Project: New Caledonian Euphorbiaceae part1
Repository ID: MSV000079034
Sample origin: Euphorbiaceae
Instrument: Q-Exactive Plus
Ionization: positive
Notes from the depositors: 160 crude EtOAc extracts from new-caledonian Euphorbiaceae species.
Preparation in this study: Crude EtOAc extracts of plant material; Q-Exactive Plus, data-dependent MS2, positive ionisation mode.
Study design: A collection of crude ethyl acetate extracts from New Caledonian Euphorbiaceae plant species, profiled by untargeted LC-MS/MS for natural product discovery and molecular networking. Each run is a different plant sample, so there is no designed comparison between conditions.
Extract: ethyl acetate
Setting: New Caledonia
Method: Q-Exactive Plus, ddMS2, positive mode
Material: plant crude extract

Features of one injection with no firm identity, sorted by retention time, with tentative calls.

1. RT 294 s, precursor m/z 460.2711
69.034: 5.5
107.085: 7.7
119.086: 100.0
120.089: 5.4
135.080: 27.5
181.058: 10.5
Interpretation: Low-mass fragments fit 135.080 C9H11O+, 119.086 C9H11+, 107.085 C8H11+, 69.034 C4H5O+. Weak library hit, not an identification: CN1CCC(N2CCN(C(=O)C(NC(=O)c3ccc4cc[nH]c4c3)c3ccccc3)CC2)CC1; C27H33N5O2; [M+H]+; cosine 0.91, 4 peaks.

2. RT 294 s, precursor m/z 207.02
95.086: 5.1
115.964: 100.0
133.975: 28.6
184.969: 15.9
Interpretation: Likely inorganic or metal-containing ion. Estimated probability 0.80.

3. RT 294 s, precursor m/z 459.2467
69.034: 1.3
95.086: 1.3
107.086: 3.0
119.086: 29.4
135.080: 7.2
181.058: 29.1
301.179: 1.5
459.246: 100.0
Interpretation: Low-mass fragments fit 135.080 C9H11O+, 119.086 C9H11+, 107.086 C8H11+.

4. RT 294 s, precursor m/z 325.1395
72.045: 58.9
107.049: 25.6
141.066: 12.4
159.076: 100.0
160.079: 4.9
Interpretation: Low-mass fragments fit 159.076 C6H11N2O3+, 141.066 C6H9N2O2+, 107.049 C7H7O+, 72.045 C3H6NO+.

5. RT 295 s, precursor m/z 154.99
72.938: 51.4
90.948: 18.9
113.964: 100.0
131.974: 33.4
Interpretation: Likely inorganic or metal-containing ion. Estimated probability 0.80.

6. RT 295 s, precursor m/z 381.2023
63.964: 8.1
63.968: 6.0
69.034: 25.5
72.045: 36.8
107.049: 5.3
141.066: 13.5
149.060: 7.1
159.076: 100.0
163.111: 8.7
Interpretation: Low-mass fragments fit 159.076 C6H11N2O3+, 141.066 C6H9N2O2+, 107.049 C7H7O+, 72.045 C3H6NO+, 69.034 C4H5O+.

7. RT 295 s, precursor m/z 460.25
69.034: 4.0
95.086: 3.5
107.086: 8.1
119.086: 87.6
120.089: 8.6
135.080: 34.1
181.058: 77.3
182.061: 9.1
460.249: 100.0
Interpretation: Low-mass fragments fit 135.080 C9H11O+, 119.086 C9H11+, 107.086 C8H11+.

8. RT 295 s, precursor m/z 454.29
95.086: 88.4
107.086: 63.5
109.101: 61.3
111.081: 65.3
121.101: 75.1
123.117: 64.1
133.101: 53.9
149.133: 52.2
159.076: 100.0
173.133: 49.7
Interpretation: Low-mass fragments fit 173.133 C13H17+, 159.076 C6H11N2O3+, 149.133 C11H17+, 133.101 C10H13+, 123.117 C9H15+, 111.081 C7H11O+, 109.101 C8H13+, 107.086 C8H11+, 95.086 C7H11+.

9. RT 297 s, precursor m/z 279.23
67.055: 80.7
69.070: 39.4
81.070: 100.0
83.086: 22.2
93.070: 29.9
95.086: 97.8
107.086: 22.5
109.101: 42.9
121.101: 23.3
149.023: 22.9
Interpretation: Low-mass fragments fit 109.101 C8H13+, 107.086 C8H11+, 83.086 C6H11+, 69.070 C5H9+, 67.055 C5H7+.

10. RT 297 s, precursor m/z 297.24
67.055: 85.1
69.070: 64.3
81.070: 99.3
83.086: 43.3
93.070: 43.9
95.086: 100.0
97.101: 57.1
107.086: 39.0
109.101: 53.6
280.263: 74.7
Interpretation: Low-mass fragments fit 97.101 C7H13+, 95.086 C7H11+, 93.070 C7H9+, 83.086 C6H11+, 81.070 C6H9+, 69.070 C5H9+, 67.055 C5H7+.

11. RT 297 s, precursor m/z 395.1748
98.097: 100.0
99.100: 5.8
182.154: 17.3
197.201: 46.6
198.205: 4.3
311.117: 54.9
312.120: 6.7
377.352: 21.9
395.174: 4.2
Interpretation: Low-mass fragments fit 98.097 C6H12N+.

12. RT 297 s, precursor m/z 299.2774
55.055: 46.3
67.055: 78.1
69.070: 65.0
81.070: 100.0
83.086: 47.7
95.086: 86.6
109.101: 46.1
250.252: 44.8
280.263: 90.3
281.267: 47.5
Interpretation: The ion is C18H36NO2+. What was isolated is the M+1 isotope of that ion. Estimated probability 0.98.

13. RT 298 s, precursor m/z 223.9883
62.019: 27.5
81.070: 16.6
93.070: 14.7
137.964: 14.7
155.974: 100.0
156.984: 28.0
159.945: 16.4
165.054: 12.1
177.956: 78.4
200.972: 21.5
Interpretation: Likely inorganic or metal-containing ion. Estimated probability 0.80.

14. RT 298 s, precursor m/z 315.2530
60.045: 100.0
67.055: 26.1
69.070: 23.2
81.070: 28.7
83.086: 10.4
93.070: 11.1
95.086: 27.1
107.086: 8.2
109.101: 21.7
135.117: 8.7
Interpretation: Low-mass fragments fit 109.101 C8H13+, 107.086 C8H11+, 95.086 C7H11+, 93.070 C7H9+, 83.086 C6H11+, 81.070 C6H9+, 69.070 C5H9+, 67.055 C5H7+, 60.045 C2H6NO+.

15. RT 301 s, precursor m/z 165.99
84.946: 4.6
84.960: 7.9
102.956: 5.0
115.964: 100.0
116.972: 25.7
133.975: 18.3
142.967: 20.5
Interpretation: Likely inorganic or metal-containing ion. Estimated probability 0.80.

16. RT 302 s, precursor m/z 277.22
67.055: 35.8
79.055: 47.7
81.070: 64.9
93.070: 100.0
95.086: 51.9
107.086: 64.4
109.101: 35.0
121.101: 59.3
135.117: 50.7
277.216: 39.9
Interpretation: Low-mass fragments fit 67.055 C5H7+.

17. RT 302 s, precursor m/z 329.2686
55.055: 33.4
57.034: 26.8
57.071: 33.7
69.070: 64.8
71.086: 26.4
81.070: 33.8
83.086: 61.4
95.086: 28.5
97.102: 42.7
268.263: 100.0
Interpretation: Low-mass fragments fit 97.102 C7H13+, 95.086 C7H11+, 83.086 C6H11+, 81.070 C6H9+, 71.086 C5H11+, 69.070 C5H9+, 57.071 C4H9+, 57.034 C3H5O+.

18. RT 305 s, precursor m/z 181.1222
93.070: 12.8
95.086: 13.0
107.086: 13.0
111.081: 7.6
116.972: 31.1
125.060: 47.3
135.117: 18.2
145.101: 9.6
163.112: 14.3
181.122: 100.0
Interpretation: Low-mass fragments fit 163.112 C11H15O+, 135.117 C10H15+, 125.060 C7H9O2+, 111.081 C7H11O+, 107.086 C8H11+, 95.086 C7H11+, 93.070 C7H9+.

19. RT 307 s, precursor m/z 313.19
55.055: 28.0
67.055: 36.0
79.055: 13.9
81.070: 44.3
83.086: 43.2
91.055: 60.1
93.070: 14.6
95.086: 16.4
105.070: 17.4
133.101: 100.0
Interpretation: Low-mass fragments fit 133.101 C10H13+, 105.070 C8H9+, 95.086 C7H11+, 93.070 C7H9+, 91.055 C7H7+, 83.086 C6H11+, 81.070 C6H9+, 79.055 C6H7+, 67.055 C5H7+. Commonly read as 91.055 (benzyl or tropylium), though other structures fit.

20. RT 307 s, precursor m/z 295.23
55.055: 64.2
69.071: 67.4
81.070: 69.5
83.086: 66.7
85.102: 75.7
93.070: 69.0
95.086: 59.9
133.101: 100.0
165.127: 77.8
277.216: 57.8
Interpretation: Low-mass fragments fit 95.086 C7H11+, 93.070 C7H9+, 85.102 C6H13+, 83.086 C6H11+, 81.070 C6H9+, 69.071 C5H9+.

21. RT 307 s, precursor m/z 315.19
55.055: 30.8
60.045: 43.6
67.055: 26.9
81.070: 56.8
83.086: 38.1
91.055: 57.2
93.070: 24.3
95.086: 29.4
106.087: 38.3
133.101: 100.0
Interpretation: Low-mass fragments fit 133.101 C10H13+, 106.087 C4H12NO2+, 95.086 C7H11+, 93.070 C7H9+, 91.055 C7H7+, 83.086 C6H11+, 81.070 C6H9+, 67.055 C5H7+, 60.045 C2H6NO+, 55.055 C4H7+. Commonly read as 91.055 (benzyl or tropylium), though other structures fit.

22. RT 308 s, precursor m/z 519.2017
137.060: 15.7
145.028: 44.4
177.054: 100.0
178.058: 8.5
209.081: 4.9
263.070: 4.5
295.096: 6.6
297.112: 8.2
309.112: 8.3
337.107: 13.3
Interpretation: No annotation.

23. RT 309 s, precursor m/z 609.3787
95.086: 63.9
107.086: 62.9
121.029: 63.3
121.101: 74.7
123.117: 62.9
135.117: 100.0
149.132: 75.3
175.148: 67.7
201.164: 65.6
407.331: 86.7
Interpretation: Low-mass fragments fit 135.117 C10H15+, 123.117 C9H15+, 107.086 C8H11+, 95.086 C7H11+.

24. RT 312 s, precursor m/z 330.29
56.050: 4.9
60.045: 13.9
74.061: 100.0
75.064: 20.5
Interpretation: Low-mass fragments fit 74.061 C3H8NO+, 60.045 C2H6NO+.

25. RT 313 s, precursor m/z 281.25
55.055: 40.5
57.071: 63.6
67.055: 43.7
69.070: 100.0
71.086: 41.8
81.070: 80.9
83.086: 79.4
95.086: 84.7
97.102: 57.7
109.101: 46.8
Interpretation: Low-mass fragments fit 81.070 C6H9+, 71.086 C5H11+, 69.070 C5H9+, 67.055 C5H7+.

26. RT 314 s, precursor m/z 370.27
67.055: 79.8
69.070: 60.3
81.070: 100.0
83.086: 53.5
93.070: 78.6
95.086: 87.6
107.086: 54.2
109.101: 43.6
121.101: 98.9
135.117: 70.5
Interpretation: Low-mass fragments fit 135.117 C10H15+, 109.101 C8H13+, 107.086 C8H11+, 95.086 C7H11+, 93.070 C7H9+, 83.086 C6H11+, 81.070 C6H9+, 69.070 C5H9+, 67.055 C5H7+.

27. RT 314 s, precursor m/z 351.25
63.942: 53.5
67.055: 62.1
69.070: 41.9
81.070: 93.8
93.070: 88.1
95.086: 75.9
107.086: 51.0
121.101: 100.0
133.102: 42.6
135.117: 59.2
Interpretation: Low-mass fragments fit 135.117 C10H15+, 133.102 C10H13+, 107.086 C8H11+, 95.086 C7H11+, 93.070 C7H9+, 81.070 C6H9+, 69.070 C5H9+, 67.055 C5H7+.

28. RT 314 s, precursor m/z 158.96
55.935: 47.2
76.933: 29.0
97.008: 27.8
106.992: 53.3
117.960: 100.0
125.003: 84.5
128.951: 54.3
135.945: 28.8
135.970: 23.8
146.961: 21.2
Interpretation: Probably not a sample metabolite as such: calcium adduct ion, CaC4H2NO2Na+. Estimated probability 0.69.

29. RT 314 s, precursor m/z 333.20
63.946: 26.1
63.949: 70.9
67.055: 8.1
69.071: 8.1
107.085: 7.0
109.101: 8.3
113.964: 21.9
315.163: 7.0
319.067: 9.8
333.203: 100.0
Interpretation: Low-mass fragments fit 109.101 C8H13+, 107.085 C8H11+.

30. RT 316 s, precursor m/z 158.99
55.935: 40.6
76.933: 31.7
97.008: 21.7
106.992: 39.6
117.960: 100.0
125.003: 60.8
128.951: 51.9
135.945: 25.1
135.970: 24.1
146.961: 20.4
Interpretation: Likely inorganic or metal-containing ion. Estimated probability 0.80.

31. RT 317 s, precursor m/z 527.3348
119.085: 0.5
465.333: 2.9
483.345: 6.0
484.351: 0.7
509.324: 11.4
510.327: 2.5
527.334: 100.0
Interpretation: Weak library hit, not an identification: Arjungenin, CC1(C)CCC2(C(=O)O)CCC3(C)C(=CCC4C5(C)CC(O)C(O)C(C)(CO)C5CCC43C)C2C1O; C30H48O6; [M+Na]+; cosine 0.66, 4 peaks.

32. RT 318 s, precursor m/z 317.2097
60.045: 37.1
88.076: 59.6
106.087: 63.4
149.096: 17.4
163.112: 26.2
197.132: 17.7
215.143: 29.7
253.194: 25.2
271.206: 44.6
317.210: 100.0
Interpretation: Low-mass fragments fit 163.112 C11H15O+, 149.096 C10H13O+, 106.087 C4H12NO2+, 88.076 C4H10NO+, 60.045 C2H6NO+.

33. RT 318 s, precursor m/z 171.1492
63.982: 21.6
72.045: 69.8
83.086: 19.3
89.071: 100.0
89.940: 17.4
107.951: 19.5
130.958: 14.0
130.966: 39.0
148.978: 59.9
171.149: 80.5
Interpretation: Low-mass fragments fit 89.071 C3H9N2O+, 83.086 C6H11+, 72.045 C3H6NO+.

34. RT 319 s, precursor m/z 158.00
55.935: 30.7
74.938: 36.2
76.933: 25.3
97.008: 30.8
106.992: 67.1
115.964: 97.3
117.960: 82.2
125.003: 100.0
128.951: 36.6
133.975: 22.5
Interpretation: Likely inorganic or metal-containing ion. This scan alone may not settle the call. Estimated probability 0.78.
